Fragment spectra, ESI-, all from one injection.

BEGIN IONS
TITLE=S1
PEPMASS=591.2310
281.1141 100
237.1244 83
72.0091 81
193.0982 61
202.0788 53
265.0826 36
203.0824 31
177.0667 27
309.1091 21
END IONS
Fragments with one fitting formula: 72.0091 C2H2NO2-. Ranked ion formulas (unconfirmed): C27H35N4O11- (100% of fragment height). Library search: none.

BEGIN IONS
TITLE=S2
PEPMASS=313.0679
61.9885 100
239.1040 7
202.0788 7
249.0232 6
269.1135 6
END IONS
Ranked ion formulas (unconfirmed): C12H13N2O8- (50% of fragment height). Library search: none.

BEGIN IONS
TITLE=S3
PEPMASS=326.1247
118.0511 100 C4H8NO3-
220.0980 48 C12H14NO3-
END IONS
The ion is C15H20NO7-. Confidence 0.97.

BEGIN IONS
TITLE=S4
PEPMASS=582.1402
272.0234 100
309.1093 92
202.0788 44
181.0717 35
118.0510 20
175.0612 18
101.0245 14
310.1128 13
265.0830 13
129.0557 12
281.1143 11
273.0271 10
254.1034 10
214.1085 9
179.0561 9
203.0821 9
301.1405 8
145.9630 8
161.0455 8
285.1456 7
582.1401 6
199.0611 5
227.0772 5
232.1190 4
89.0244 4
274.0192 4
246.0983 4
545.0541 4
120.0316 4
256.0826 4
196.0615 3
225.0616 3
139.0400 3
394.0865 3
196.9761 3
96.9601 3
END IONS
Fragments with one fitting formula: 161.0455 C6H9O5-, 129.0557 C6H9O3-, 118.0510 C4H8NO3-, 101.0245 C4H5O3-. Formula: undetermined. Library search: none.

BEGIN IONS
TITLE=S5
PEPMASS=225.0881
137.0608 100 C8H9O2- loss of C2H4N2O2
102.0196 42 C3H4NO3-
225.0863 41 C10H13N2O4- (precursor)
181.0477 37
202.0788 15
146.0459 12 C5H8NO4- loss of C5H5N
END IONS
Ion formula probably C10H13N2O4-. Confidence 0.84.
Candidates for C10H14N2O4 [M-H]-, with the chance of each: Carbidopa, CC(Cc1ccc(O)c(O)c1)(NN)C(=O)O 0.22; Valofane, C=CCC1(C(=O)NC(N)=O)CC(C)OC1=O 0.03; none of these 0.75

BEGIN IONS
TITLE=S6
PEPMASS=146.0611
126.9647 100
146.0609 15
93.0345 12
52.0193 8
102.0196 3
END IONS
Ion formula probably C9H8NO-. Some main peaks are unassigned, so the spectrum may be mixed.

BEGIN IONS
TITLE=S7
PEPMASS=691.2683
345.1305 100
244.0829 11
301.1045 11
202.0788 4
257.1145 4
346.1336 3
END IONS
Possibly a dimer of the ion at 345.1305. Ranked ion formulas (unconfirmed): C28H43N4O16- (100% of fragment height). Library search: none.

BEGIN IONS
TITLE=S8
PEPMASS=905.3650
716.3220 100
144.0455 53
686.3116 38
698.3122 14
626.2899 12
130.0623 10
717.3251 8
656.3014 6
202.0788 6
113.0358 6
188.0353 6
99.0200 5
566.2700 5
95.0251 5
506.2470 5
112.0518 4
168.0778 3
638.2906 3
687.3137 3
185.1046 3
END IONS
Fragments with one fitting formula: 113.0358 C4H5N2O2-, 99.0200 C3H3N2O2-. Formula: undetermined. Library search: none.

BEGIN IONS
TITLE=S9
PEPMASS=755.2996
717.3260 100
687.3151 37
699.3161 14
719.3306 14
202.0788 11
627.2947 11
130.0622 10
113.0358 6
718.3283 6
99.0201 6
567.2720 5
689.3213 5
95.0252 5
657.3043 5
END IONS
Fragments with one fitting formula: 113.0358 C4H5N2O2-, 99.0201 C3H3N2O2-, 95.0252 C4H3N2O-. Formula: undetermined. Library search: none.

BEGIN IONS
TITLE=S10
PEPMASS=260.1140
159.0858 100
130.0511 85 C5H8NO3-
158.0824 69 C7H12NO3-
202.0788 49
148.0615 46 C5H10NO4-
116.0718 40 C5H10NO2-
84.0456 34 C4H6NO-
117.0753 34
129.0559 31 C6H9O3-
99.0452 29 C5H7O2-
114.0925 28 C6H12NO-
260.1144 26 C11H18NO6- (precursor)
115.0961 26
82.0299 18 C4H4NO-
100.0405 17 C4H6NO2-
58.0299 16 C2H4NO-
END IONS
Ion C11H18NO6-, likely [M-H]- of C11H19NO6; structure open. Confidence 0.82.
Candidates for C11H19NO6 [M-H]-, with the chance of each: CC(=CC(=O)N(O)CCCC(O)C(=O)O)CCO (in silico) 0.11; none of these 0.89

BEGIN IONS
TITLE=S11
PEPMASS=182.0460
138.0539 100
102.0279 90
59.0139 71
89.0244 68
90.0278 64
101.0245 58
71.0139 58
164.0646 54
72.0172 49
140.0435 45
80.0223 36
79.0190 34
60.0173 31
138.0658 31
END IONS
The ion is C8H8NO4-. Another ion of the same compound would help confirm this.

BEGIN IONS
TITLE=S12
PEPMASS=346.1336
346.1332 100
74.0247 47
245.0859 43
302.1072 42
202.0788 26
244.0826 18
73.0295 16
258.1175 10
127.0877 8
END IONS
The ion is C14H21N2O8-. The selected precursor is its M+1 isotope peak.

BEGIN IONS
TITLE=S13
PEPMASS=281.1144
237.1246 100 C12H17N2O3- loss of CO2
193.0983 94 C10H13N2O2- loss of C3H4O3
72.0092 59 C2H2NO2-
281.1145 48 C13H17N2O5- (precursor)
202.0788 16
END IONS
Ion C13H17N2O5-, likely [M-H]- of C13H18N2O5; structure open. Confidence 0.82.
Candidates for C13H18N2O5 [M-H]-, with the chance of each: CC(O)C1C(=O)N2C(OC(=O)O)=C3C(N)CCCC3C12 0.06; tyrosylthreonine, CC(O)C(NC(=O)C(N)Cc1ccc(O)cc1)C(=O)O 0.05; NC(Cc1ccc(N(CCO)CC(=O)O)cc1)C(=O)O (in silico) 0.03; CC(O)C1C(=O)N2C(C(=O)O)=C(C3COCCN3)CC12 0.03; none of these 0.83

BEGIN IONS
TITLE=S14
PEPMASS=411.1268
118.0511 100 C4H8NO3- (*NC(C(=O)O)C(C)O)
144.0304 53 C5H6NO4- (*C(=O)NC(C(=O)O)C(C)O)
100.0041 29 C3H2NO3-
411.1274 20 C15H19N6O8- (precursor)
202.0788 10
72.0091 8 C2H2NO2-
END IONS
Likely N6-Threonylcarbamoyladenosine, CC(O)C(NC(=O)Nc1ncnc2c1ncn2C1OC(CO)C(O)C1O)C(=O)O (C15H20N6O8, [M-H]-). Likely class: Purine nucleosides. Confidence 0.86.
Candidates for C15H20N6O8 [M-H]-, with the chance of each: N6-Threonylcarbamoyladenosine, CC(O)C(NC(=O)Nc1ncnc2c1ncn2C1OC(CO)C(O)C1O)C(=O)O 0.86; none of these 0.14

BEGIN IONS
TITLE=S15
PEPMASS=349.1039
349.1037 100 C16H17N2O7- (precursor)
231.0776 87 C12H11N2O3-
174.0198 80
138.0562 59 C7H8NO2-
192.0305 56 C9H6NO4-
174.0561 56 C10H8NO2-
146.0249 49
202.0788 49
305.0779 49 C14H13N2O6- loss of C2H4O
146.0612 48 C9H8NO-
186.0561 36 C11H8NO2-
287.1039 35 C15H15N2O4- loss of CH2O3
END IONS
Ion C16H17N2O7-, likely [M-H]- of C16H18N2O7; structure open. Confidence 0.72.
